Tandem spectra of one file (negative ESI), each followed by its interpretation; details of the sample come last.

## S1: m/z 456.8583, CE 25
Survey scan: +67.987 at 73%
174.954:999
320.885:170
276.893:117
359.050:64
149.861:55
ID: Likely inorganic or metal-containing ion. Confidence 0.80. Observed at 353 s.

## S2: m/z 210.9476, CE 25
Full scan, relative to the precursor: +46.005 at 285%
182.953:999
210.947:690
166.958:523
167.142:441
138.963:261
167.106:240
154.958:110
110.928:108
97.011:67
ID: Likely inorganic or metal-containing ion. Confidence 0.80. Observed at 353 s.

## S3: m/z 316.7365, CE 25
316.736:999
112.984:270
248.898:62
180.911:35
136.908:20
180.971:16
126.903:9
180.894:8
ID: Likely inorganic or metal-containing ion. Confidence 0.80. Observed at 353 s.

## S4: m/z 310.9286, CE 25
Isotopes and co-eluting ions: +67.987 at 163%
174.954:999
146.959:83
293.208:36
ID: Likely inorganic or metal-containing ion. Confidence 0.80. Observed at 353 s.

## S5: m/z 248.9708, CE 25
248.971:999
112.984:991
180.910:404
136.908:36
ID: Likely inorganic or metal-containing ion. This scan alone may not settle the call. Confidence 0.78. The spectrum may be mixed. Observed at 354 s.

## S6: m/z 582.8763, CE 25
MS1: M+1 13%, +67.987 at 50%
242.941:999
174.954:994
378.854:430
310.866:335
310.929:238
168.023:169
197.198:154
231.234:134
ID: Likely inorganic or metal-containing ion. Confidence 0.80. Observed at 354 s.

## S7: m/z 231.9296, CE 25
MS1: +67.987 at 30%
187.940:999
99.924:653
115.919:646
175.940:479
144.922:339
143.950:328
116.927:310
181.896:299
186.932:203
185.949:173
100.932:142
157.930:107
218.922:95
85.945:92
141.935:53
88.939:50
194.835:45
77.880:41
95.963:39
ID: Likely inorganic or metal-containing ion. Confidence 0.80. Observed at 354 s.

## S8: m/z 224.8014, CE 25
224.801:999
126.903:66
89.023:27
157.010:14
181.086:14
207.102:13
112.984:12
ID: Likely inorganic or metal-containing ion. This scan alone may not settle the call. Confidence 0.78. Observed at 354 s.

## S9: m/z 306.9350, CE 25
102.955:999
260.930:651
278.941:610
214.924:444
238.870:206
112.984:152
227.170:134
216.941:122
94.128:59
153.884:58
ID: Likely inorganic or metal-containing ion. Confidence 0.80. The spectrum may be mixed. Observed at 354 s.

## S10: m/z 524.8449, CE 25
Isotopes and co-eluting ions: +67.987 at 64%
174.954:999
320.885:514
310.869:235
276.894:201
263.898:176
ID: Likely inorganic or metal-containing ion. Confidence 0.80. Observed at 354 s.

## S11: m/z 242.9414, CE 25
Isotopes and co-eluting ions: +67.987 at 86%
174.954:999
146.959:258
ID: Likely inorganic or metal-containing ion. This scan alone may not settle the call. Confidence 0.78. Observed at 355 s.

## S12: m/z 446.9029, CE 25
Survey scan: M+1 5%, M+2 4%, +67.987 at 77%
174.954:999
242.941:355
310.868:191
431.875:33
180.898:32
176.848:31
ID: Likely inorganic or metal-containing ion. Confidence 0.80. Observed at 355 s.

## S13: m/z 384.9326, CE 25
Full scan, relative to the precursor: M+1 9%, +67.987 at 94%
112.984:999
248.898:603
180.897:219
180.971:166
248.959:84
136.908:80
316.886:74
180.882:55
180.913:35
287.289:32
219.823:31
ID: Likely inorganic or metal-containing ion. Confidence 0.80. Observed at 355 s.

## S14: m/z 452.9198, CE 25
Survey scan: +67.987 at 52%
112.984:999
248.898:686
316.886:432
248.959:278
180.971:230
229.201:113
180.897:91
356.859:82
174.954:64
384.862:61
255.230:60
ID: Likely inorganic or metal-containing ion. Confidence 0.80. Observed at 355 s.

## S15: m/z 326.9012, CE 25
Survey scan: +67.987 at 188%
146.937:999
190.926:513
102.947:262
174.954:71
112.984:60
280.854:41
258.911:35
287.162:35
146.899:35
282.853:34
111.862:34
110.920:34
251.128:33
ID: Likely inorganic or metal-containing ion. Confidence 0.80. Observed at 355 s.

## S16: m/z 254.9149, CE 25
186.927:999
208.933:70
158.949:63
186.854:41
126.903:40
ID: Likely inorganic or metal-containing ion. Confidence 0.80. The spectrum may be mixed. Observed at 355 s.

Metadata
Species: Mus musculus
MS platform: Thermo Q Exactive Plus Orbitrap
Time: 16 weeks
Material: liver
Method: negative mode, reversed phase C18
Genotype: wild type
Treatment: high-fat diet
Sample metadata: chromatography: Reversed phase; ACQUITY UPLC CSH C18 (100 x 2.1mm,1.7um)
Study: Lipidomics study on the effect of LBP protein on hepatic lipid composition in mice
